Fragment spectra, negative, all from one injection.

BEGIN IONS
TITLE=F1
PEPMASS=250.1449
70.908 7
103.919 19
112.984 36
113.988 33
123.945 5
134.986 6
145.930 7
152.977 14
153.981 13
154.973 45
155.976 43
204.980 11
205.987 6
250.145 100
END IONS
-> Likely inorganic or metal-containing ion. Estimated probability 0.80. The spectrum may be mixed. Observed at 38.3 min. Collision energy 21.5.

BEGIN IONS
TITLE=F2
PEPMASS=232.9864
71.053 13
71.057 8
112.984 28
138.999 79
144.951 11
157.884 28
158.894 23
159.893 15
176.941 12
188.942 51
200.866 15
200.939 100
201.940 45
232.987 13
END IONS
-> Likely inorganic or metal-containing ion. Estimated probability 0.80. The spectrum may be mixed. Observed at 38.3 min. Collision energy 21.5.

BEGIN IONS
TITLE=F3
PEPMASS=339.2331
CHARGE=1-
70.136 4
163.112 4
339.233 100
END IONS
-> Ion formula C23H31O2-; adduct and structure open. This scan alone may not settle the call. Observed at 38.4 min. Collision energy 21.5.

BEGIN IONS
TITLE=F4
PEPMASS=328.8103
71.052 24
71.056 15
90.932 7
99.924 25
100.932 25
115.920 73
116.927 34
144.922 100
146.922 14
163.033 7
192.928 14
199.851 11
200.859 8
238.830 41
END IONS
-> Likely inorganic or metal-containing ion. Estimated probability 0.80. The spectrum may be mixed. Observed at 38.5 min. Collision energy 21.5.

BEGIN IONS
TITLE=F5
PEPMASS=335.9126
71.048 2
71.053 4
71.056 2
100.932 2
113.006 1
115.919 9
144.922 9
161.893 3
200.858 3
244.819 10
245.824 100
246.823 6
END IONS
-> Likely inorganic or metal-containing ion. Estimated probability 0.80. The spectrum may be mixed. Observed at 38.6 min. Collision energy 21.5.

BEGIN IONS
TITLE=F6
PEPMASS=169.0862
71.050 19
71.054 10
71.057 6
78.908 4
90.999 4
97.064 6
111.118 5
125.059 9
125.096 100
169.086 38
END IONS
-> Neutral losses: CO2 to 125.096. No formula scored well. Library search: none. Observed at 38.6 min. Collision energy 21.5.

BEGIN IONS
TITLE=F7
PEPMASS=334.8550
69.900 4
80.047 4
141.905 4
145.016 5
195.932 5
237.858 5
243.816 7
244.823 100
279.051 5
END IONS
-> Likely inorganic or metal-containing ion. Estimated probability 0.80. Observed at 39.1 min. Collision energy 21.5.

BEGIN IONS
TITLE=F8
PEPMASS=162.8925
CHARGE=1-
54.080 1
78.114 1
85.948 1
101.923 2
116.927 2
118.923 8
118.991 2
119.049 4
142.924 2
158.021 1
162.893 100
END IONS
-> Likely inorganic or metal-containing ion. This scan alone may not settle the call. Estimated probability 0.78. Observed at 39.1 min. Collision energy 21.5.

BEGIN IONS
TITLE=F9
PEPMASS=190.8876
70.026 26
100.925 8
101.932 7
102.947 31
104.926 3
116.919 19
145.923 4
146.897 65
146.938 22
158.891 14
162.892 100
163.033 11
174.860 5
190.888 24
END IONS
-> Likely inorganic or metal-containing ion. Estimated probability 0.80. Observed at 39.4 min. Collision energy 21.5.

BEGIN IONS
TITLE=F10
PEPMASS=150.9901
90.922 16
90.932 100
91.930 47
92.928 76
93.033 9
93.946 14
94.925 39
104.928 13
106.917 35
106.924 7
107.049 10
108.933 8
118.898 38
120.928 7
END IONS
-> Likely inorganic or metal-containing ion. Estimated probability 0.80. The spectrum may be mixed. Observed at 39.6 min. Collision energy 21.5.

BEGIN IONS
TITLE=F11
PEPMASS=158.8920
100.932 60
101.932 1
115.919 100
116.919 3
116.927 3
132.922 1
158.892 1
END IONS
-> Likely inorganic or metal-containing ion. Estimated probability 0.80. The spectrum may be mixed. Observed at 39.9 min. Collision energy 21.5.

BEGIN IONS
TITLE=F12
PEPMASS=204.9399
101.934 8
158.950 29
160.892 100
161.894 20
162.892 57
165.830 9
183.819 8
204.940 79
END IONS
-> Likely inorganic or metal-containing ion. Estimated probability 0.80. Observed at 40.1 min. Collision energy 21.5.

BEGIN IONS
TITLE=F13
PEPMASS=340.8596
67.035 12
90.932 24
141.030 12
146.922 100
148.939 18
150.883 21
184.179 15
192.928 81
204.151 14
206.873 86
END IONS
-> Likely inorganic or metal-containing ion. Estimated probability 0.80. Observed at 40.2 min. Collision energy 21.5.

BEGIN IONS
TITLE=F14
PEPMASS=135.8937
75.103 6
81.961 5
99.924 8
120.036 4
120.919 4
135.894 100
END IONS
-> Likely inorganic or metal-containing ion. Estimated probability 0.65. Observed at 40.2 min. Collision energy 21.5.

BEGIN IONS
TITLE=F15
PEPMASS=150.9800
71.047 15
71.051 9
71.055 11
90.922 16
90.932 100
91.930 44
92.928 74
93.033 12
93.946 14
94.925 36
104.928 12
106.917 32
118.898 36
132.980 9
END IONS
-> Likely inorganic or metal-containing ion. Estimated probability 0.80. The spectrum may be mixed. Observed at 40.3 min. Collision energy 21.5.

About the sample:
Species: Solanum lycopersicum
MS platform: Thermo Q Exactive Plus Orbitrap
Preparation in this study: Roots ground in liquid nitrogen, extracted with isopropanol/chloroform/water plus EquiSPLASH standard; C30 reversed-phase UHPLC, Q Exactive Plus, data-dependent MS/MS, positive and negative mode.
Run details: treatment: control (no waterlogging); strain: Moneymaker; method: C30 reversed phase, negative mode; material: roots; extract: isopropanol/chloroform/methanol lipid extraction
Dataset: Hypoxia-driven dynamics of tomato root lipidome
